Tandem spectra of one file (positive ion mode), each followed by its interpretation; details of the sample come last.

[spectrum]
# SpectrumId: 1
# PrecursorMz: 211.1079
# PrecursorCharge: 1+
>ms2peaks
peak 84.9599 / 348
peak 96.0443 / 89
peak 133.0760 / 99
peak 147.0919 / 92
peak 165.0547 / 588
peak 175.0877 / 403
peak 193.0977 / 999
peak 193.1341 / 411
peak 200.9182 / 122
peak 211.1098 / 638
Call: Precursor loses H2O to 193.0977, 2 H2O to 175.0877. Low-mass fragments fit 147.0919 C9H11N2+, 133.0760 C8H9N2+, 96.0443 C5H6NO+. RT 83 s.

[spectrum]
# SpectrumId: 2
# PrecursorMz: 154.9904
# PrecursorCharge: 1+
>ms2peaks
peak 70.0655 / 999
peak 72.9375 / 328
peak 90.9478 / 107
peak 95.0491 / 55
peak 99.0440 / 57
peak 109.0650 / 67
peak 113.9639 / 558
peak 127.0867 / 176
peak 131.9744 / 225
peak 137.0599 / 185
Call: Reads as iron adduct ion (FeC4H7N2O+). RT 85 s.

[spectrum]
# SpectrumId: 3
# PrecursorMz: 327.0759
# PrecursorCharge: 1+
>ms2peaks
peak 134.0475 / 246 [C7H6N2O+•]
peak 149.0712 / 123 [C8H9N2O+ loss of C4H6N2O4S]
peak 247.1190 / 999 [C12H15N4O2+ loss of SO3]
peak 248.1208 / 56
Call: Ion formula probably C12H15N4O5S+. RT 87 s.

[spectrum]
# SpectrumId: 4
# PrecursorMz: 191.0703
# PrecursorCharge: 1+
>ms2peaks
peak 56.9653 / 57
peak 77.8954 / 50
peak 79.0546 / 55 [C6H7+ loss of C5H4O3]
peak 110.1152 / 55
peak 113.1251 / 49
peak 117.0702 / 59 [C9H9+ loss of C2H2O3]
peak 118.9465 / 57
peak 149.0603 / 317 [C9H9O2+ loss of C2H2O]
peak 173.0232 / 181
peak 191.0692 / 999 [C11H11O3+ precursor]
Call: Ion formula probably C11H11O3+. RT 87 s.

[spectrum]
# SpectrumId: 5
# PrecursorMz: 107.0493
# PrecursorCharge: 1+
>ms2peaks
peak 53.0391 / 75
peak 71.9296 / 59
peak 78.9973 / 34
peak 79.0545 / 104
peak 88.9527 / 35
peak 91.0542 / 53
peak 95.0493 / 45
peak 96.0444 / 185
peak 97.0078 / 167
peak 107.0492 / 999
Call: Composition C7H7O+; not identified further. RT 89 s.

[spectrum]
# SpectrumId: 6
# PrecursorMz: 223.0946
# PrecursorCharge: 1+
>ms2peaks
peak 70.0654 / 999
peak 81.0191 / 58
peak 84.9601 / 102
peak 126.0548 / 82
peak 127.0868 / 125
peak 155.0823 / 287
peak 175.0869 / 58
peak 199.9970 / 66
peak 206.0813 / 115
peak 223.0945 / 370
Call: Low-mass fragments fit 127.0868 C6H11N2O+, 70.0654 C4H8N+. RT 90 s.

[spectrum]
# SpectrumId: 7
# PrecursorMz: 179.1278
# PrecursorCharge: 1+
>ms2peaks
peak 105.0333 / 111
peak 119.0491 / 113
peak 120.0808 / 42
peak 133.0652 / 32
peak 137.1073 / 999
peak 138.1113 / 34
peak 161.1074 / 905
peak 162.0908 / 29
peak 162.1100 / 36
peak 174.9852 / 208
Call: Ion formula probably C8H19O4+. Much of the strong signal is not assigned to this ion. RT 91 s.

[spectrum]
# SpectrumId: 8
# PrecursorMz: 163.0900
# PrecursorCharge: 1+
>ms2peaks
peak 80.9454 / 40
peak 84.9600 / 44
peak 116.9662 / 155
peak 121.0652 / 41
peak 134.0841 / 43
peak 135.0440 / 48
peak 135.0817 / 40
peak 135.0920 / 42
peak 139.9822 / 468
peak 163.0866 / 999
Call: Unknown. RT 92 s.

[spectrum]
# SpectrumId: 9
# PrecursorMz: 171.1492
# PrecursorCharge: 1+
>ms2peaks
peak 72.0446 / 668 [C3H6NO+ loss of C6H13N]
peak 83.0857 / 220 [C6H11+ loss of C3H8N2O]
peak 89.0710 / 926 [C3H9N2O+ loss of C6H10]
peak 111.0447 / 38
peak 111.0806 / 59 [C7H11O+ loss of C2H8N2]
peak 125.0963 / 69 [C8H13O+ loss of CH6N2]
peak 130.9670 / 139
peak 148.9772 / 273
peak 153.0910 / 44
peak 171.1493 / 999 [C9H19N2O+ precursor]
Call: C9H19N2O+; most likely C9H18N2O as [M+H]+. No structure assigned. RT 92 s.
Possible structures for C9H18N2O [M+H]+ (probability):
3-Cyclohexyl-1,1-dimethylurea, CN(C)C(=O)NC1CCCCC1 14%
not listed 86%

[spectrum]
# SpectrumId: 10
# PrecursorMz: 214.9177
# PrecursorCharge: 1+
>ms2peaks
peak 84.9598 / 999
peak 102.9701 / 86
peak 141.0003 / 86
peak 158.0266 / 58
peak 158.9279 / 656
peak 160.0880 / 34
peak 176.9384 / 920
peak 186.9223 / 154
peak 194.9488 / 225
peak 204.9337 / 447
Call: Likely inorganic or metal-containing ion. RT 93 s.

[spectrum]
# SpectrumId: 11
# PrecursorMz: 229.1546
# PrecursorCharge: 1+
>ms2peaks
peak 55.0547 / 24
peak 70.0655 / 999 [C4H8N+ loss of C7H13NO3]
peak 105.9289 / 36
peak 110.0714 / 71
peak 111.0074 / 30
peak 229.1556 / 224 [C11H21N2O3+ precursor]
Call: Ion formula probably C11H21N2O3+. Class: Carboxylic acids and derivatives. Possibly formed in the source. RT 93 s.

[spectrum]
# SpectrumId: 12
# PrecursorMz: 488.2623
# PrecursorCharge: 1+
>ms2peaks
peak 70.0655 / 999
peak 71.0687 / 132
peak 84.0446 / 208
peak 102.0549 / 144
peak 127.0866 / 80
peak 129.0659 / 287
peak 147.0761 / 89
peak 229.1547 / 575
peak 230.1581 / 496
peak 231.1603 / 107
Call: Low-mass fragments fit 147.0761 C5H11N2O3+, 129.0659 C5H9N2O2+, 127.0866 C6H11N2O+, 102.0549 C4H8NO2+, 84.0446 C4H6NO+, 70.0655 C4H8N+. RT 95 s.

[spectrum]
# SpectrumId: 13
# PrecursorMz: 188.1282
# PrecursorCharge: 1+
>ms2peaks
peak 55.0548 / 63 [C4H7+ loss of C5H11NO3]
peak 56.9654 / 66
peak 71.0859 / 220 [C5H11+ loss of C4H7NO3]
peak 74.0240 / 999 [C2H4NO2+ loss of C7H14O]
peak 88.0217 / 96
peak 91.0543 / 52 [C7H7+ loss of C2H11NO3]
peak 99.0804 / 523 [C6H11O+ loss of C3H7NO2]
peak 115.1120 / 350 [C7H15O+ loss of C2H3NO2]
peak 140.9158 / 52
peak 142.1225 / 354 [C8H16NO+ loss of CH2O2]
Call: Tentatively 2-amino-4-oxononanoic acid, CCCCCC(=O)CC(N)C(=O)O (C9H17NO3, [M+H]+). Class: Carboxylic acids and derivatives. RT 98 s.
Possible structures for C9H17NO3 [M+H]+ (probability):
2-amino-4-oxononanoic acid, CCCCCC(=O)CC(N)C(=O)O 68%
not listed 32%

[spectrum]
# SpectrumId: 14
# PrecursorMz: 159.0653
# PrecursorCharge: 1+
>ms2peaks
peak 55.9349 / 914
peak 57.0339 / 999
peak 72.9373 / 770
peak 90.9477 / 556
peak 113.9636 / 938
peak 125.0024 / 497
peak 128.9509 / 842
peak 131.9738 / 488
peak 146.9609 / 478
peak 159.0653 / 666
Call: Ion formula probably C7H11O4+. This scan alone may not settle the call. Much of the strong signal is not assigned to this ion. RT 98 s.

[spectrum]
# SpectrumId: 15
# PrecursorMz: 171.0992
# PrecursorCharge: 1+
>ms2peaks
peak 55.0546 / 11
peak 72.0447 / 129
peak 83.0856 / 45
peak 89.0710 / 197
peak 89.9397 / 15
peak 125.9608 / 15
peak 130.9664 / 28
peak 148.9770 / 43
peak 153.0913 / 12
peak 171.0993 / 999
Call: Ion formula probably C7H16NaO3+. Another ion of the same compound would help confirm this. RT 98 s.

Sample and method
Source: Homo sapiens
MS platform: Q Exactive
Sample: material: saliva; extract: 80% methanol; time: 16:00 h
Data set: SEED - Saliva Dataset
Tags: saliva, human, SEED
